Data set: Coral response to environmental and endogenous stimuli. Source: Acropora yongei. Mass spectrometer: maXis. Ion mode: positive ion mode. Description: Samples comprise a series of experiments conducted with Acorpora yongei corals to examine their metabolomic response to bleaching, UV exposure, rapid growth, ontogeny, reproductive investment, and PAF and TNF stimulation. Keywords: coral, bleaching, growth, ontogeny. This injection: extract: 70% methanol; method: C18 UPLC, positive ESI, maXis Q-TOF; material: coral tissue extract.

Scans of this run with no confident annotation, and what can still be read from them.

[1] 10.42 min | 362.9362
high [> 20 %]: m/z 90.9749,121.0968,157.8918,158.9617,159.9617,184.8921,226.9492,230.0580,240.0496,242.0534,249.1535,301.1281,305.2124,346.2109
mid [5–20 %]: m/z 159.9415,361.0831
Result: Reads as inorganic or metal-containing ion. This scan alone may not settle the call. (p = 0.71)

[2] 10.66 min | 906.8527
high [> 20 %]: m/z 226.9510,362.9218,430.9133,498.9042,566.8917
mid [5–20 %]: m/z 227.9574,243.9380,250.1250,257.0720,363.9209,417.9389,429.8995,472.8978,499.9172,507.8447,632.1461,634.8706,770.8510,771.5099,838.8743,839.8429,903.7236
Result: Fragment formulas: 839.8429 C54H111O5+, 770.8510 C54H108N+. Ion formula probably C57H112NO6+. Much of the strong signal is not assigned to this ion.

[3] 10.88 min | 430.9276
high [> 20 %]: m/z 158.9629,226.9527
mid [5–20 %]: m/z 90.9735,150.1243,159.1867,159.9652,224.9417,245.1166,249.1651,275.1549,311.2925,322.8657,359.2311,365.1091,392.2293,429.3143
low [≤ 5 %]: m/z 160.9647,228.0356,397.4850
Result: Reads as inorganic or metal-containing ion. (p = 0.80)

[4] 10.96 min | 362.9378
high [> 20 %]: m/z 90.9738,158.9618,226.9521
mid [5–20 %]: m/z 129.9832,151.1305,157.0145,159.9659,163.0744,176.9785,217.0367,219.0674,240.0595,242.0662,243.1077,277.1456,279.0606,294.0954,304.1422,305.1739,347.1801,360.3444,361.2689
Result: Reads as inorganic or metal-containing ion. This scan alone may not settle the call. (p = 0.73)

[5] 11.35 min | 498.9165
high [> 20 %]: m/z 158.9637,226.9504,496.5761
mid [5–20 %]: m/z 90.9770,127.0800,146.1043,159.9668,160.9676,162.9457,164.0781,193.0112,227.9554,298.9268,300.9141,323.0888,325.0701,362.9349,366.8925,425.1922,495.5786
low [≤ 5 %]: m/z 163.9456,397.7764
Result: Reads as inorganic or metal-containing ion. (p = 0.80)

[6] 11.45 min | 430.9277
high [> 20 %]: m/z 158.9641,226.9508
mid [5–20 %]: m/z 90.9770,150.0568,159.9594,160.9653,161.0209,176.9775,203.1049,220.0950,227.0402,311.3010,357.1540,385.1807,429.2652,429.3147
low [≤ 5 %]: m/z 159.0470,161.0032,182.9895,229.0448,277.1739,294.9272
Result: Reads as inorganic or metal-containing ion. (p = 0.80)

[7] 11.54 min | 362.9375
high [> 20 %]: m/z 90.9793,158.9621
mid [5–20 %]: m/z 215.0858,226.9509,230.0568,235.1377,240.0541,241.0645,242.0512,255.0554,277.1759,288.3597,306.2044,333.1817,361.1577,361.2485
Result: Reads as inorganic or metal-containing ion. This scan alone may not settle the call. (p = 0.70)

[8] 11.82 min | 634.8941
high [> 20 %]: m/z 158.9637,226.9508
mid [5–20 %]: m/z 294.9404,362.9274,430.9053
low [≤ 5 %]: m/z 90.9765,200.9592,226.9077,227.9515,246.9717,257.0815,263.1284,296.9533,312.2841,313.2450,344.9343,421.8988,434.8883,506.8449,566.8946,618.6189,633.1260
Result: Reads as inorganic or metal-containing ion. (p = 0.80)

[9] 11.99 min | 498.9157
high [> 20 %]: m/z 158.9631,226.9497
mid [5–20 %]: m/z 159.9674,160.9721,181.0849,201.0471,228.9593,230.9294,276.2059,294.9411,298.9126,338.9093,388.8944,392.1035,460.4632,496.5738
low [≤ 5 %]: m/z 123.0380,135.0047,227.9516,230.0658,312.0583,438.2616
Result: Reads as inorganic or metal-containing ion. (p = 0.80)

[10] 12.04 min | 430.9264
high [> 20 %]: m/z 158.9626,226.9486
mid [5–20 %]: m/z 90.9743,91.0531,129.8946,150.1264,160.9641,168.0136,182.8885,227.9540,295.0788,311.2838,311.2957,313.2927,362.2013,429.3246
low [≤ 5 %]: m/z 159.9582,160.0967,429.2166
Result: Reads as inorganic or metal-containing ion. (p = 0.80)

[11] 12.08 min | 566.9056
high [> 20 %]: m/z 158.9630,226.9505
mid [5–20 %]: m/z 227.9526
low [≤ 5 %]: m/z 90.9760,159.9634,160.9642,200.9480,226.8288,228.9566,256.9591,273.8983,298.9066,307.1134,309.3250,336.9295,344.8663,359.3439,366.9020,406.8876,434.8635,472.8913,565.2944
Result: Reads as inorganic or metal-containing ion. (p = 0.80)

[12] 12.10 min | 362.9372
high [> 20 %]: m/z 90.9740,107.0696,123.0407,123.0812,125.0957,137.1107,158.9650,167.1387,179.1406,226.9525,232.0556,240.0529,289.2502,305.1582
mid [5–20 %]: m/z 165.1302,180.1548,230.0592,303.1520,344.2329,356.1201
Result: Reads as inorganic or metal-containing ion. This scan alone may not settle the call. (p = 0.75)

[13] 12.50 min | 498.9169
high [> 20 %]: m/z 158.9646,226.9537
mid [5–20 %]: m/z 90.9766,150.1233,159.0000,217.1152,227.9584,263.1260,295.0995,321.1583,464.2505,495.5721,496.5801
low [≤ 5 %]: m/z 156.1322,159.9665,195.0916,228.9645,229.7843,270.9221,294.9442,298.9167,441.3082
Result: Reads as inorganic or metal-containing ion. (p = 0.80)

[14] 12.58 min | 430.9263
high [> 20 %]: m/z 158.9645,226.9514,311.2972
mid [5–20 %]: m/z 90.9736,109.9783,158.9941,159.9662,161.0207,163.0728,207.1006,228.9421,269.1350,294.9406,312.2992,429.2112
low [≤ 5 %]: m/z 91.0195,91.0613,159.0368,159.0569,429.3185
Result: Reads as inorganic or metal-containing ion. (p = 0.80)

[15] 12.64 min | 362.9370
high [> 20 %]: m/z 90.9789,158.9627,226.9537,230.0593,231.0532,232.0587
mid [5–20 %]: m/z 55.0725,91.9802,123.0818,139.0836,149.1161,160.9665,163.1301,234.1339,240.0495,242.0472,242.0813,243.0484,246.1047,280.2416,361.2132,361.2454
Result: Reads as inorganic or metal-containing ion. This scan alone may not settle the call. (p = 0.75)

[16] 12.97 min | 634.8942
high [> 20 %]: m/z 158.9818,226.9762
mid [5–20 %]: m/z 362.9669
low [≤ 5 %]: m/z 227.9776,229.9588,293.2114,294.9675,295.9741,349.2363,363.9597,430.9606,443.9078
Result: Reads as inorganic or metal-containing ion. This scan alone may not settle the call. (p = 0.72)

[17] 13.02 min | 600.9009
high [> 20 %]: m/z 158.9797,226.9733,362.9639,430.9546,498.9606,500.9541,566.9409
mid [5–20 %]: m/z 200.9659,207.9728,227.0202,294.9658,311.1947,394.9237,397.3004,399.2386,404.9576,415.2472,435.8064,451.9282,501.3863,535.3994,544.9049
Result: Reads as inorganic or metal-containing ion. This scan alone may not settle the call. (p = 0.76)

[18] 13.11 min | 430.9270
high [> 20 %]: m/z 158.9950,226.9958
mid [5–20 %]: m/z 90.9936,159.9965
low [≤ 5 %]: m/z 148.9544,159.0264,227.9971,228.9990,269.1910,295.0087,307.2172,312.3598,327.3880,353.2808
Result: Reads as inorganic or metal-containing ion. This scan alone may not settle the call. (p = 0.77)

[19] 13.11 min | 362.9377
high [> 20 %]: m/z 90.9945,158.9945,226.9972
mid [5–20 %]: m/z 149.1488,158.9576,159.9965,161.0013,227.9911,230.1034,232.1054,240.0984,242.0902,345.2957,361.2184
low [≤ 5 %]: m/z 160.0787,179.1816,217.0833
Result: Reads as inorganic or metal-containing ion. This scan alone may not settle the call. (p = 0.69)
